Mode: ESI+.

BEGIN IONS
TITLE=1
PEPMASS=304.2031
162.1057 11
178.0984 8 C9H12N3O+
190.0978 18 C10H12N3O+
194.1191 7 C11H16NO2+
208.1457 7
218.0928 11 C11H12N3O2+ loss of C6H14
219.0995 14
248.1395 54 C13H18N3O2+ loss of C4H8
275.1627 8
304.2033 100 precursor
END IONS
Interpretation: Ion formula probably C17H26N3O2+. This scan alone may not settle the call. Confidence 0.70. RT = 216 s

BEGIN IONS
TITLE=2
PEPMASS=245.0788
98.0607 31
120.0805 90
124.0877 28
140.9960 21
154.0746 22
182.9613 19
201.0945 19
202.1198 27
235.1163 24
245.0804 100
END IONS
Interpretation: No confident formula. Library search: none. RT = 217 s

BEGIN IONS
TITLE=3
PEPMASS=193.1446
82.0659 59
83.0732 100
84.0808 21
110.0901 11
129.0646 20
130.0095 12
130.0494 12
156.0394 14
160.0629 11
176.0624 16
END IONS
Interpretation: By mass alone: 84.0808 C5H10N+, 82.0659 C5H8N+. Commonly read as 84.0808 (lysine or pipecolate immonium), though other structures fit. No confident formula. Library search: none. RT = 217 s

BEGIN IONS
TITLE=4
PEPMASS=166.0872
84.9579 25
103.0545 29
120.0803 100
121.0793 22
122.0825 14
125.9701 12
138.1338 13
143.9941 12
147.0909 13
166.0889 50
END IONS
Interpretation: By mass alone: 103.0545 C8H7+. Ranked ion formulas (unconfirmed): C9H12NO2+ 0.43. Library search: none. RT = 219 s

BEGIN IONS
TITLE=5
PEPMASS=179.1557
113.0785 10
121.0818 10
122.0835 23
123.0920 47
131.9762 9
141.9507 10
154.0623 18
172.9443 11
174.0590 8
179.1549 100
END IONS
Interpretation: Ion formula C11H19N2+; adduct and structure open. This scan alone may not settle the call. RT = 220 s

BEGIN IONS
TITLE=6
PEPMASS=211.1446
84.9594 5
86.0956 13 C5H12N+
98.0589 10 C5H8NO+
114.0926 7 C6H12NO+ loss of C5H7NO
138.1322 5
154.0766 3
155.0787 3
158.0296 3
183.1505 8 C10H19N2O+ loss of CO
211.1460 100 precursor
END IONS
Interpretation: [M+H]+ of C11H18N2O2; a weak lead is Cyclo(proline-leucine), CC(C)CC1NC(=O)C2CCCN2C1=O or something close to it. Likely class: Carboxylic acids and derivatives. Confidence 0.57. RT = 223 s.
Candidates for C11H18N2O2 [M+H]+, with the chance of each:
- Cyclo(proline-leucine), CC(C)CC1NC(=O)C2CCCN2C1=O 0.57
- CCCCC1NC(=O)C2CCCN2C1=O 0.03
- none of these 0.40

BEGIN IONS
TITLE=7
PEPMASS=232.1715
84.0932 11
86.0552 10
86.0981 9
98.0597 38 C5H8NO+
119.0868 32 C9H11+
126.1051 12
183.1154 11 C14H15+ loss of CH7NO
197.0667 11
219.1035 12
232.1705 100 precursor
END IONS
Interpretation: Ion formula probably C15H22NO+. This scan alone may not settle the call. Confidence 0.74. RT = 226 s

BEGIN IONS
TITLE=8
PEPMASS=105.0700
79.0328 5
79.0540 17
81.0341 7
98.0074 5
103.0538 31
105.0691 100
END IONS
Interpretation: Ion formula probably C8H9+. RT = 226 s

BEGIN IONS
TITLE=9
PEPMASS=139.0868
81.0689 5 C6H9+ loss of CH2N2O
95.0411 4
96.0422 4
109.0754 17 C6H9N2+ loss of CH2O
110.0855 7
121.0436 5
121.0640 14
121.0766 23 C7H9N2+ loss of H2O
122.0833 6
139.0865 100 precursor
END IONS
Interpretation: C7H11N2O+; most likely C7H10N2O as [M+H]+. No structure assigned. Confidence 0.85. RT = 228 s.
Candidates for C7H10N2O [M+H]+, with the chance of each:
- 2-(3-methylpyrazin-2-yl)ethanol, Cc1nccnc1CCO 0.22
- 2-(6-methylpyrazin-2-yl)ethanol, Cc1cncc(CCO)n1 0.21
- 2-(5-methylpyrazin-2-yl)ethanol, Cc1cnc(CCO)cn1 0.05
- 3-(2-methyl-1H-imidazol-5-yl)prop-2-en-1-ol, Cc1ncc(C=CCO)[nH]1 0.03
- none of these 0.49

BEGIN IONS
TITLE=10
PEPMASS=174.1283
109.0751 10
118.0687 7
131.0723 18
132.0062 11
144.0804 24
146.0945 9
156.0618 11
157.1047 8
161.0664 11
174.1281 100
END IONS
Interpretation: C12H16N+; most likely C12H15N as [M+H]+. No structure assigned. RT = 231 s

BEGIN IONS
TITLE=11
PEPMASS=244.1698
86.0608 12 C4H8NO+
98.0600 100 C5H8NO+
119.0823 9
120.0797 33 C8H10N+
131.0790 10
133.1021 9 C10H13+
159.1187 22
204.1348 10
240.0230 9
244.1708 73 precursor
END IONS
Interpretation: Ion formula probably C16H22NO+. Confidence 0.60. RT = 232 s

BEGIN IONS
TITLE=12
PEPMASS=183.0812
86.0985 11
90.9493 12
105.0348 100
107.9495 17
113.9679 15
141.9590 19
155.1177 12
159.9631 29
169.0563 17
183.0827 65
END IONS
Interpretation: Neutral losses: C6H6 to 105.0348. No confident formula. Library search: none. RT = 237 s

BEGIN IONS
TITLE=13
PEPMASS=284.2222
86.0959 100 C5H12N+
132.1025 96 C6H14NO2+
135.1212 18
156.0947 16
177.0197 14
180.1377 15 C11H18NO+
211.1061 14
228.0713 12
235.7304 13
253.1309 12
END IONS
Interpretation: C16H30NO3+; most likely C16H29NO3 as [M+H]+. No structure assigned. Likely class: Carboxylic acids and derivatives. Confidence 0.84. RT = 250 s

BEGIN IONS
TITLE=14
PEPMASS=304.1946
104.0520 33 C4H10NS+
133.0308 34 C5H9O2S+
150.0569 100 C5H12NO2S+
155.1456 14
239.1324 12
256.1902 12 C14H26NO3+ loss of CH4S
264.1218 11
266.1001 12
271.0365 13
276.0634 20
END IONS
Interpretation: [M+H]+ of C15H29NO3S; a weak lead is 2-(decanoylamino)-4-methylsulfanylbutanoic acid, CCCCCCCCCC(=O)NC(CCSC)C(=O)O or something close to it. Likely class: Carboxylic acids and derivatives. Confidence 0.58. RT = 252 s.
Candidates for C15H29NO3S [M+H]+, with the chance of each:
- 2-(decanoylamino)-4-methylsulfanylbutanoic acid, CCCCCCCCCC(=O)NC(CCSC)C(=O)O 0.31
- none of these 0.69

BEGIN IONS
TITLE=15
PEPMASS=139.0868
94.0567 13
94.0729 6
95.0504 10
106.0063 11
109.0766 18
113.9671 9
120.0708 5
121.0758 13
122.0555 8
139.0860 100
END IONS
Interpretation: C7H11N2O+; most likely C7H10N2O as [M+H]+. No structure assigned. RT = 261 s

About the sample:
Source given for the study: Escherichia coli
Instrument: maXis 4G
Preparation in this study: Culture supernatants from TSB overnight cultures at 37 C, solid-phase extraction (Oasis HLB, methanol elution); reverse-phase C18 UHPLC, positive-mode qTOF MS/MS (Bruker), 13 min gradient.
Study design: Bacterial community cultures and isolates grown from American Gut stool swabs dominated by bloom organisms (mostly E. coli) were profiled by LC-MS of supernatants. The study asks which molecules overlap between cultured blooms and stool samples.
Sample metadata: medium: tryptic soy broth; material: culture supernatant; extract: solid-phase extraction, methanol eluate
Title: AMG Bloom Attack
Keywords: bacteria, cultures, bloom
